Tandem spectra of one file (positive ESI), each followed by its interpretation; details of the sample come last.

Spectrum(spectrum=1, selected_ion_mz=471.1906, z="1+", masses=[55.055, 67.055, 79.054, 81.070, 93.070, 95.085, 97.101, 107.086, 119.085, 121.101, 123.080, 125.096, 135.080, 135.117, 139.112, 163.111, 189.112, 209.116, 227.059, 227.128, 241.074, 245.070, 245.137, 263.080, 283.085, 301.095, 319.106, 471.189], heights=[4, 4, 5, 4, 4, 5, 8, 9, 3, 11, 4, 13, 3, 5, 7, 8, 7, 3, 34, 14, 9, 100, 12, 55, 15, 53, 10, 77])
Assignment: Fragments with one fitting formula: 139.112 C9H15O+, 135.117 C10H15+, 125.096 C8H13O+, 121.101 C9H13+, 107.086 C8H11+, 97.101 C7H13+, 79.054 C6H7+. No confident formula. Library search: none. RT 238 s.

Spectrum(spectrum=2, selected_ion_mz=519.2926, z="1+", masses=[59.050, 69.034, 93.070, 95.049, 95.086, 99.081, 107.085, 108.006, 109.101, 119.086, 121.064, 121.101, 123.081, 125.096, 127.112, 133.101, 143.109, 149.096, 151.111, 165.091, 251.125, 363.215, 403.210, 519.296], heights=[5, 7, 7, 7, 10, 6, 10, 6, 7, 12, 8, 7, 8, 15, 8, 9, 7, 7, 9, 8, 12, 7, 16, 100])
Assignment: Ion formula probably C27H44NaO8+. RT 238 s.
Peak formulas, by exact mass: 59.050: C3H7O+ | 69.034: C4H5O+ | 93.070: C7H9+ | 95.049: C6H7O+ | 95.086: C7H11+ | 99.081: C6H11O+ | 107.085: C8H11+ | 109.101: C8H13+ | 119.086: C9H11+ | 121.064: C8H9O+ | 121.101: C9H13+ | 123.081: C8H11O+ | 125.096: C8H13O+ | 127.112: C8H15O+ | 133.101: C10H13+ | 149.096: C10H13O+ | 151.111: C10H15O+ | 165.091: C10H13O2+ | 251.125: C12H20NaO4+ | 363.215: C19H32NaO5+ | 403.210: C21H32NaO6+ | 519.296: precursor

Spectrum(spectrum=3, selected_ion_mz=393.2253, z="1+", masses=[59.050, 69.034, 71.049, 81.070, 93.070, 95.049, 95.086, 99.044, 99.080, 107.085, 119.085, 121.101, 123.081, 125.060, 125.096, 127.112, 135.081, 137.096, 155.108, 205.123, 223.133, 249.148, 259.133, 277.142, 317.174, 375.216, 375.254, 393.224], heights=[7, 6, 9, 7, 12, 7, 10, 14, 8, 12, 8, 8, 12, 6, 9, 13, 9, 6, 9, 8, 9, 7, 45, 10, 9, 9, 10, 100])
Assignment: Ion formula probably C20H34NaO6+. Another ion of the same compound would help confirm this. RT 239 s.
Peak formulas, by exact mass: 59.050: C3H7O+ | 69.034: C4H5O+ | 71.049: C4H7O+ | 81.070: C6H9+ | 93.070: C7H9+ | 95.049: C6H7O+ | 95.086: C7H11+ | 99.044: C5H7O2+ | 99.080: C6H11O+ | 107.085: C8H11+ | 119.085: C9H11+ | 121.101: C9H13+ | 123.081: C8H11O+ | 125.060: C7H9O2+ | 125.096: C8H13O+ | 127.112: C8H15O+ | 135.081: C9H11O+ | 137.096: C9H13O+ | 155.108: C9H15O2+ | 205.123: C13H17O2+ | 223.133: C13H19O3+ | 249.148: C15H21O3+ | 393.224: precursor

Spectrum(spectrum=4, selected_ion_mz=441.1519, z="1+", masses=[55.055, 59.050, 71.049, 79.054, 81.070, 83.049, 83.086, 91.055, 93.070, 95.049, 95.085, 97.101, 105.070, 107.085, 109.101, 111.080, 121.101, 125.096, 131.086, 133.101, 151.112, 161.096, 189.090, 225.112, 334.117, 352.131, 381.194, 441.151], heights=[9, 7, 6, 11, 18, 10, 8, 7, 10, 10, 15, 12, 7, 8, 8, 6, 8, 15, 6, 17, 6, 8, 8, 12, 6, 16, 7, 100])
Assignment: Likely formula C22H26O8 ([M+Na]+, ion C22H26NaO8+). RT 239 s.
Peak formulas, by exact mass: 55.055: C4H7+ | 59.050: C3H7O+ | 71.049: C4H7O+ | 79.054: C6H7+ | 81.070: C6H9+ | 83.049: C5H7O+ | 83.086: C6H11+ | 91.055: C7H7+ | 93.070: C7H9+ | 95.049: C6H7O+ | 95.085: C7H11+ | 97.101: C7H13+ | 105.070: C8H9+ | 107.085: C8H11+ | 109.101: C8H13+ | 111.080: C7H11O+ | 121.101: C9H13+ | 125.096: C8H13O+ | 131.086: C10H11+ | 133.101: C10H13+ | 151.112: C10H15O+ | 161.096: C11H13O+ | 189.090: C12H13O2+ | 225.112: C12H17O4+ | 334.117: C19H19NaO4+• | 352.131: C21H20O5+• | 441.151: precursor

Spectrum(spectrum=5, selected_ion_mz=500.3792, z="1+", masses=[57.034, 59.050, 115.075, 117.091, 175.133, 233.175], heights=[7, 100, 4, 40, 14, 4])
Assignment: [M+NH4]+ of C24H50O9, probably PPG (8), CC(O)COC(C)COC(C)COC(C)COC(C)COC(C)COC(C)COC(C)CO. Class: Organooxygen compounds. RT 239 s.
Ranked candidates for C24H50O9 [M+NH4]+: PPG (8), CC(O)COC(C)COC(C)COC(C)COC(C)COC(C)COC(C)COC(C)CO (0.72) | CC(O)COC(C)COC(C)COC(C)COCC(C)OCC(C)OCC(C)OCC(C)O (0.06) | something else (0.22)
Peak formulas, by exact mass: 57.034: C3H5O+ | 59.050: C3H7O+ | 115.075: C6H11O2+ | 117.091: C6H13O2+ | 175.133: C9H19O3+ | 233.175: C12H25O4+

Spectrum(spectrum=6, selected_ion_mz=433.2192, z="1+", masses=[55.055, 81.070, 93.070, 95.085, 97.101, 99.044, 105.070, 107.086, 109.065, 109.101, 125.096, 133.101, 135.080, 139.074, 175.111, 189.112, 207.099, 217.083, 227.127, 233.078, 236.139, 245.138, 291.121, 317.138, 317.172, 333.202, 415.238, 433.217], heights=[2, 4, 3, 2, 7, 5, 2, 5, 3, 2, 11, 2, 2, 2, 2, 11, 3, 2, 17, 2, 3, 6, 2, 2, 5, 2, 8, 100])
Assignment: Likely formula C22H34O7 ([M+Na]+, ion C22H34NaO7+). A better scan would help confirm this. RT 240 s.
Ranked candidates for C22H34O7 [M+Na]+: COC1C(OC(=O)C=CC(O)C(C)O)CCC2(CO2)C1C1(C)OC1CC=C(C)C (0.06) | nigakihemiacetal A, COC1=CC(C)C2CC3OC(O)CC4C(C)(O)C(OC)C(O)C(C2(C)C1=O)C34C (0.05) | COC1CC(C)C2C(O)C3OC(=O)CC4C(C)C(OC)C(O)C(C2(C)C1=O)C43C (0.03) | something else (0.86)
Peak formulas, by exact mass: 55.055: C4H7+ | 81.070: C6H9+ | 93.070: C7H9+ | 95.085: C7H11+ | 97.101: C7H13+ | 99.044: C5H7O2+ | 105.070: C8H9+ | 107.086: C8H11+ | 109.065: C7H9O+ | 109.101: C8H13+ | 125.096: C8H13O+ | 133.101: C10H13+ | 135.080: C9H11O+ | 175.111: C12H15O+ | 189.112: C9H17O4+ | 207.099: C10H16NaO3+ | 217.083: C11H14NaO3+ | 227.127: C12H19O4+ | 233.078: C11H14NaO4+ | 245.138: C12H21O5+ | 291.121: C14H20NaO5+ | 317.172: C17H26NaO4+ | 433.217: precursor

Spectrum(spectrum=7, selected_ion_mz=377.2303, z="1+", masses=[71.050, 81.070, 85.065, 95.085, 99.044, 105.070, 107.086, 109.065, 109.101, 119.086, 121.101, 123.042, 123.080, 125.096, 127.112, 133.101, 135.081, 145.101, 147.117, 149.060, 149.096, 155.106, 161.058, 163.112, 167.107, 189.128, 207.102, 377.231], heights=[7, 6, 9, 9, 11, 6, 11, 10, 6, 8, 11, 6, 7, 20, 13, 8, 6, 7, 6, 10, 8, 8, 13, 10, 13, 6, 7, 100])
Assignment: Ion formula probably C22H33O5+. RT 243 s.
Peak formulas, by exact mass: 71.050: C4H7O+ | 81.070: C6H9+ | 85.065: C5H9O+ | 95.085: C7H11+ | 99.044: C5H7O2+ | 105.070: C8H9+ | 107.086: C8H11+ | 109.065: C7H9O+ | 109.101: C8H13+ | 119.086: C9H11+ | 121.101: C9H13+ | 123.080: C8H11O+ | 125.096: C8H13O+ | 127.112: C8H15O+ | 133.101: C10H13+ | 135.081: C9H11O+ | 145.101: C11H13+ | 147.117: C11H15+ | 149.060: C9H9O2+ | 149.096: C10H13O+ | 155.106: C9H15O2+ | 163.112: C11H15O+ | 167.107: C10H15O2+ | 189.128: C13H17O+ | 207.102: C12H15O3+ | 377.231: precursor

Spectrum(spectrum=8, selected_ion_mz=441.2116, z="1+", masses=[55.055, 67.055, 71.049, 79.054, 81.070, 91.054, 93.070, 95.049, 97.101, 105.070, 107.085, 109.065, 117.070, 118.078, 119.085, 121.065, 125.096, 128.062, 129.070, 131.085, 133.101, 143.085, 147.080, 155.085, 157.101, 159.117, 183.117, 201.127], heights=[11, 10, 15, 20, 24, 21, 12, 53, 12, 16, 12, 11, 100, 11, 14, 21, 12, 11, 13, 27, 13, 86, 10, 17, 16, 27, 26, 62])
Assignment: Likely formula C22H32O9 ([M+H]+, ion C22H33O9+). RT 243 s.
Peak formulas, by exact mass: 55.055: C4H7+ | 67.055: C5H7+ | 71.049: C4H7O+ | 79.054: C6H7+ | 81.070: C6H9+ | 91.054: C7H7+ | 93.070: C7H9+ | 95.049: C6H7O+ | 97.101: C7H13+ | 105.070: C8H9+ | 107.085: C8H11+ | 109.065: C7H9O+ | 117.070: C9H9+ | 118.078: C9H10+• | 119.085: C9H11+ | 121.065: C8H9O+ | 125.096: C8H13O+ | 128.062: C10H8+• | 129.070: C10H9+ | 131.085: C10H11+ | 133.101: C10H13+ | 143.085: C11H11+ | 147.080: C10H11O+ | 155.085: C12H11+ | 157.101: C12H13+ | 159.117: C12H15+ | 183.117: C14H15+ | 201.127: C14H17O+

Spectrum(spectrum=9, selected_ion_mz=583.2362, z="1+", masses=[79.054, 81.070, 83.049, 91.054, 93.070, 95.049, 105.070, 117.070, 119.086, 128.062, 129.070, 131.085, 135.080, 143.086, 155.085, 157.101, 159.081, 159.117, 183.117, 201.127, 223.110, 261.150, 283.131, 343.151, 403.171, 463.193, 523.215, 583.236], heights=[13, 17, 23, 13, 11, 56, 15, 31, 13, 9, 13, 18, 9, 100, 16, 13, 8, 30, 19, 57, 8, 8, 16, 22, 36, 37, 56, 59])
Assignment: Ion formula probably C26H40NaO13+. RT 244 s.
Peak formulas, by exact mass: 79.054: C6H7+ | 81.070: C6H9+ | 83.049: C5H7O+ | 91.054: C7H7+ | 93.070: C7H9+ | 95.049: C6H7O+ | 105.070: C8H9+ | 117.070: C9H9+ | 119.086: C9H11+ | 129.070: C10H9+ | 131.085: C10H11+ | 135.080: C9H11O+ | 143.086: C11H11+ | 155.085: C12H11+ | 157.101: C12H13+ | 159.081: C11H11O+ | 159.117: C12H15+ | 183.117: C14H15+ | 201.127: C14H17O+ | 223.110: C14H16NaO+ | 283.131: C16H20NaO3+ | 343.151: C18H24NaO5+ | 463.193: C22H32NaO9+ | 523.215: C24H36NaO11+ loss of C2H4O2 | 583.236: precursor

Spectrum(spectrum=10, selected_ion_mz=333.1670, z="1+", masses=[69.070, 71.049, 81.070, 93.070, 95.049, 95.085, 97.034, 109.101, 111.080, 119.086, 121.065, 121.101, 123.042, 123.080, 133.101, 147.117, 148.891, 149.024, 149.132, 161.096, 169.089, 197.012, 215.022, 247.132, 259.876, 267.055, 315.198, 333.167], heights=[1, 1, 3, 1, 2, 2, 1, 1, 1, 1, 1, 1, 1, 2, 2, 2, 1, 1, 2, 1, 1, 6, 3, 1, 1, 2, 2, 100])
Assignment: Ion formula probably C17H26NaO5+. RT 245 s.
Peak formulas, by exact mass: 69.070: C5H9+ | 71.049: C4H7O+ | 81.070: C6H9+ | 93.070: C7H9+ | 95.049: C6H7O+ | 95.085: C7H11+ | 109.101: C8H13+ | 111.080: C7H11O+ | 119.086: C9H11+ | 121.065: C8H9O+ | 121.101: C9H13+ | 123.042: C5H8NaO2+ | 123.080: C8H11O+ | 133.101: C10H13+ | 147.117: C11H15+ | 149.024: C8H5O3+ | 149.132: C11H17+ | 161.096: C11H13O+ | 333.167: precursor

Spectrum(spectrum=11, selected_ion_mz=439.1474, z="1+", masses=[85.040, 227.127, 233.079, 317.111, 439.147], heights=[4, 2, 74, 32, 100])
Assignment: Likely formula C21H24N2O7 ([M+Na]+, ion C21H24N2NaO7+). Class: Benzene and substituted derivatives. RT 246 s.
Peak formulas, by exact mass: 85.040: C3H5N2O+ | 233.079: C11H14NaO4+ | 317.111: C14H18N2NaO5+ | 439.147: precursor

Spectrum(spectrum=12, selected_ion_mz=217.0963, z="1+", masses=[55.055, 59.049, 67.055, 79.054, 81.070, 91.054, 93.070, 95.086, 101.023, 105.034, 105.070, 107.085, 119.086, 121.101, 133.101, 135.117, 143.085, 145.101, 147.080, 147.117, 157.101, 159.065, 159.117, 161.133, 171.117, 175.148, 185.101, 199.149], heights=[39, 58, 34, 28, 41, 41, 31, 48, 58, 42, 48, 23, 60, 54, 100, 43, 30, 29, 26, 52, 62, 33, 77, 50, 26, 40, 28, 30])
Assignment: Fragments with one fitting formula: 159.065 C7H11O4+, 145.101 C11H13+, 143.085 C11H11+, 133.101 C10H13+, 121.101 C9H13+, 119.086 C9H11+, 107.085 C8H11+, 105.070 C8H9+, 95.086 C7H11+, 93.070 C7H9+, 91.054 C7H7+, 81.070 C6H9+, 79.054 C6H7+, 67.055 C5H7+, 59.049 C3H7O+, 55.055 C4H7+. No confident formula. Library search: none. RT 246 s.

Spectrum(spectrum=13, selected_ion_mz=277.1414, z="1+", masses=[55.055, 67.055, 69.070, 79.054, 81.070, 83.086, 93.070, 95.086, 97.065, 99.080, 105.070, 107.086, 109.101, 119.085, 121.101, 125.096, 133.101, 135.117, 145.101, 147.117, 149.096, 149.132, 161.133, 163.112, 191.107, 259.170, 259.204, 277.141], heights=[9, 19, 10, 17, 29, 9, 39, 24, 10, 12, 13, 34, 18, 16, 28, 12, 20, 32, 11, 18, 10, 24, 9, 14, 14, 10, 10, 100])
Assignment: Likely formula C14H22O4 ([M+Na]+, ion C14H22NaO4+). RT 247 s.
Peak formulas, by exact mass: 55.055: C4H7+ | 67.055: C5H7+ | 69.070: C5H9+ | 79.054: C6H7+ | 81.070: C6H9+ | 83.086: C6H11+ | 93.070: C7H9+ | 95.086: C7H11+ | 97.065: C6H9O+ | 99.080: C6H11O+ | 105.070: C8H9+ | 107.086: C8H11+ | 109.101: C8H13+ | 119.085: C9H11+ | 121.101: C9H13+ | 125.096: C8H13O+ | 133.101: C10H13+ | 135.117: C10H15+ | 145.101: C11H13+ | 147.117: C11H15+ | 149.096: C10H13O+ | 149.132: C11H17+ | 161.133: C12H17+ | 163.112: C11H15O+ | 191.107: C12H15O2+ loss of C2H7NaO2 | 277.141: precursor

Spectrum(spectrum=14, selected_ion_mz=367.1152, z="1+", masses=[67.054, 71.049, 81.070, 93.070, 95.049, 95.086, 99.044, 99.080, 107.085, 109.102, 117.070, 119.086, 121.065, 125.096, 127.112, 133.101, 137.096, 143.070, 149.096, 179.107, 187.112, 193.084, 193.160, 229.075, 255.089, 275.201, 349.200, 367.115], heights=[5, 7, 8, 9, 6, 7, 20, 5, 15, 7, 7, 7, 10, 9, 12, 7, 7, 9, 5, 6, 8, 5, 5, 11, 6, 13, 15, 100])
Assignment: Ion formula probably C19H20NaO6+. A better scan would help confirm this. RT 247 s.
Peak formulas, by exact mass: 67.054: C5H7+ | 71.049: C4H7O+ | 81.070: C6H9+ | 93.070: C7H9+ | 95.049: C6H7O+ | 95.086: C7H11+ | 99.044: C5H7O2+ | 99.080: C6H11O+ | 107.085: C8H11+ | 109.102: C8H13+ | 117.070: C9H9+ | 119.086: C9H11+ | 121.065: C8H9O+ | 125.096: C8H13O+ | 127.112: C8H15O+ | 133.101: C10H13+ | 137.096: C9H13O+ | 143.070: C7H11O3+ | 149.096: C10H13O+ | 179.107: C11H15O2+ | 187.112: C13H15O+ | 193.084: C9H14NaO3+ | 367.115: precursor

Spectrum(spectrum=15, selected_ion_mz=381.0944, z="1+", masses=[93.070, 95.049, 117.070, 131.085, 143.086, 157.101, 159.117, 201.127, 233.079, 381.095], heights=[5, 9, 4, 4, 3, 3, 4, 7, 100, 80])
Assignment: Likely formula C19H18O7 ([M+Na]+, ion C19H18NaO7+). A better scan would help confirm this. RT 248 s.
Peak formulas, by exact mass: 93.070: C7H9+ | 95.049: C6H7O+ | 117.070: C9H9+ | 233.079: C11H14NaO4+ | 381.095: precursor

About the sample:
Source: Homo sapiens
Acquired on: Q Exactive
Method: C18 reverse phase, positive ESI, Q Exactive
Treatment: bacteriophage therapy with antibiotics
Material: skin swab
Clinical group: Staphylococcus aureus device infection
Time: day 34
Extract: ethanol-water (1:1)
Dataset: Bacteriophage
MassIVE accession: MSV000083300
